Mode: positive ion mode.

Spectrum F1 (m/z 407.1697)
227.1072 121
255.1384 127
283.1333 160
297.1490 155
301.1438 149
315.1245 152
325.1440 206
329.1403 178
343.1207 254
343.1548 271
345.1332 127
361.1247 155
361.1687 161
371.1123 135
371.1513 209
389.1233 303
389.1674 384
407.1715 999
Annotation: Mass differences fit CH2O2 + H2O to 343.1548, C6H12O6 to 227.1072. Peaks explained: 343.1548 C20H23O5+, 325.1440 C20H21O4+, 297.1490 C19H21O3+, 283.1333 C18H19O3+. Likely formula C21H26O8 ([M+H]+, ion C21H27O8+). Observed at 282 s.

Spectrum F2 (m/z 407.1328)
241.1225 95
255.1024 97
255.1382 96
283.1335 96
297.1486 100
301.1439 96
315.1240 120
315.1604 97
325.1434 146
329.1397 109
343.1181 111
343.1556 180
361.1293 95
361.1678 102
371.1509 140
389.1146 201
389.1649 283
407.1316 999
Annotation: Mass differences fit CH2O2 + H2O to 343.1181. Best ion formula, uncertain: C20H23O9+. This scan alone may not settle the call. Observed at 282 s.

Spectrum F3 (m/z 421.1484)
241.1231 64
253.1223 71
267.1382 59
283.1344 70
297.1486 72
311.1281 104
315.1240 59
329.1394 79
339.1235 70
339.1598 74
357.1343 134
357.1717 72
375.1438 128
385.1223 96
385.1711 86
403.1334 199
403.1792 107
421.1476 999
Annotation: Mass differences fit CH2O2 to 375.1438. The ion is C21H25O9+. Observed at 285 s.

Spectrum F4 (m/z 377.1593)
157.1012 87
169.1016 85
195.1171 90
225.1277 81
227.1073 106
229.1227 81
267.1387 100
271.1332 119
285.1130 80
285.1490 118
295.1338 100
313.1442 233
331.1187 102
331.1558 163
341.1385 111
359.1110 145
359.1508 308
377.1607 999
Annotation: Mass differences fit 2 H2O to 341.1385, C2H6O to 331.1187, CH2O2 + H2O to 313.1442. Main product ions: 341.1385 C20H21O5+, 313.1442 C19H21O4+, 285.1490 C18H21O3+, 271.1332 C17H19O3+. Likely formula C20H24O7 ([M+H]+, ion C20H25O7+). Observed at 285 s.
Chance of each structure for C20H24O7 [M+H]+: Ailanthone, C=C1C(O)C2(O)OCC34C(CC5C(C)=CC(=O)C(O)C5(C)C23)OC(=O)CC14 7% | CC1C(=O)OC2CC34C5CC(C(C)(C)C)C36CC(=O)OC6OC4(C(=O)O5)C21 5% | Shinjudilactone, CC1=CC(=O)C(O)C2(C)C1CC1OC(=O)CC3C(C)C4(O)C(=O)OCC13C42 5% | not listed 83%

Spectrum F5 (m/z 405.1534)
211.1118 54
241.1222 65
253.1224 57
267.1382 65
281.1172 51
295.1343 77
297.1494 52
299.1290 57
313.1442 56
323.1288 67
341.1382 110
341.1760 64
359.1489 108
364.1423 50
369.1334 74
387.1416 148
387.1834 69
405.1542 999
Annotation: Mass differences fit 2 H2O to 369.1334, CH2O2 to 359.1489, CH2O2 + H2O to 341.1382. Best ion formula, uncertain: C21H25O8+. Possibly formed in the source. Observed at 282 s.

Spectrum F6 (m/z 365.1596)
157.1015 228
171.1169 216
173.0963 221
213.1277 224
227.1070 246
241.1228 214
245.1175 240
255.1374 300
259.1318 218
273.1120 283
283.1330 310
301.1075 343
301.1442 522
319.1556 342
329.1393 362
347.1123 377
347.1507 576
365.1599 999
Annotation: Mass differences fit 2 H2O to 329.1393, CH2O2 + H2O to 301.1442. Likely formula C19H24O7 ([M+H]+, ion C19H25O7+). Observed at 283 s.

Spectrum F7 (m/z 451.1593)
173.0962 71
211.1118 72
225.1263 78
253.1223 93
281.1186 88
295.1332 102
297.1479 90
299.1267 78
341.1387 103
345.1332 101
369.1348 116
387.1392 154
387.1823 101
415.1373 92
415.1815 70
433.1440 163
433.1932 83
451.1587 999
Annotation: Mass differences fit 2 H2O to 415.1373. Likely formula C22H26O10 ([M+H]+, ion C22H27O10+). This scan alone may not settle the call. Observed at 284 s.

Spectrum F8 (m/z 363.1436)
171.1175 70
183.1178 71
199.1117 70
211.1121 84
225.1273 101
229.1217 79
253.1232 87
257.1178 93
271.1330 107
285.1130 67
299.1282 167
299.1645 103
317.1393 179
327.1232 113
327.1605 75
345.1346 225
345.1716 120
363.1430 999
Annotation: Mass differences fit 2 H2O to 327.1232, CH2O2 to 317.1393, CH2O2 + H2O to 299.1282. Likely formula C19H22O7 ([M+H]+, ion C19H23O7+). Observed at 283 s.

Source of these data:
Source given for the study: environmental samples
Instrument: Q Exactive
Study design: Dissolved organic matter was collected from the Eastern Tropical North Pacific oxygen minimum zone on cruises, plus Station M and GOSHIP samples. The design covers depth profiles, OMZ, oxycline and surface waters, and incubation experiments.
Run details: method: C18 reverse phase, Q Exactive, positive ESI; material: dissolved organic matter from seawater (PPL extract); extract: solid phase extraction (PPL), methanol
Dataset: Lab ETNP 2017 and 2018
Repository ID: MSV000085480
